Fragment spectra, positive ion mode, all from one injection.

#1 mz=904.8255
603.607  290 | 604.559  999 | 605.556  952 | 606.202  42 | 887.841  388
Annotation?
Composition C57H108NO6+; not identified further. What was isolated is the M+2 isotope of that ion. tR 1695 s.

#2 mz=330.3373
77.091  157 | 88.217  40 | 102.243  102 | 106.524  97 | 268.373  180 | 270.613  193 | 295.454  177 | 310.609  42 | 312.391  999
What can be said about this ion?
Composition C20H44NO2+; not identified further. A better scan would help confirm this. Some main peaks are unassigned, so the spectrum may be mixed. tR 1696 s.

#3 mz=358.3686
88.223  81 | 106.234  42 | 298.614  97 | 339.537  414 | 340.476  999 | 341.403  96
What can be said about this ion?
Composition C22H48NO2+; not identified further. A better scan would help confirm this. tR 1696 s.

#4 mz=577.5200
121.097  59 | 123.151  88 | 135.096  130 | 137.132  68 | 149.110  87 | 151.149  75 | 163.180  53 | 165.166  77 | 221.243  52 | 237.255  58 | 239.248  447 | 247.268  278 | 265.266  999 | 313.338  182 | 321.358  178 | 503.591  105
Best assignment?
Best ion formula, uncertain: C37H69O4+. Some main peaks are unassigned, so the spectrum may be mixed. tR 1698 s.

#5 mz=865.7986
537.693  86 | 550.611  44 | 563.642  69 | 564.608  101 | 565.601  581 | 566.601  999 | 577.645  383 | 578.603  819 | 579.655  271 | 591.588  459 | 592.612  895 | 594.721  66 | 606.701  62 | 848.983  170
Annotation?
Best ion formula, uncertain: C53H105N2O6+. A better scan would help confirm this. tR 1700 s.

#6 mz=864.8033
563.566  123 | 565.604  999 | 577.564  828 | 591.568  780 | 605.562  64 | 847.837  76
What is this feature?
Best ion formula, uncertain: C54H106NO6+. A better scan would help confirm this. tR 1703 s.

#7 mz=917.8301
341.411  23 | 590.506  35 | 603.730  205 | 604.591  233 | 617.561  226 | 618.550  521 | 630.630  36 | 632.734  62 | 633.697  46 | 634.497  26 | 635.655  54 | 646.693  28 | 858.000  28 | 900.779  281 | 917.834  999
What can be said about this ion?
Best ion formula, uncertain: C57H109N2O6+. This ion alone may not settle the call. tR 1704 s.

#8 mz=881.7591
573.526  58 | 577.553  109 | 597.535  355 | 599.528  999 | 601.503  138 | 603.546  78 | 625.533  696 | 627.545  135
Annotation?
Composition C55H102NaO6+; not identified further. A better scan would help confirm this. tR 1706 s.

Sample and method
Organism or sample type: Homo sapiens
Instrument: LTQ Orbitrap Velos
Sample metadata: time: 48 h; strain: HEK293T; treatment: viral protein ORF3a plasmid; material: cells
Dataset: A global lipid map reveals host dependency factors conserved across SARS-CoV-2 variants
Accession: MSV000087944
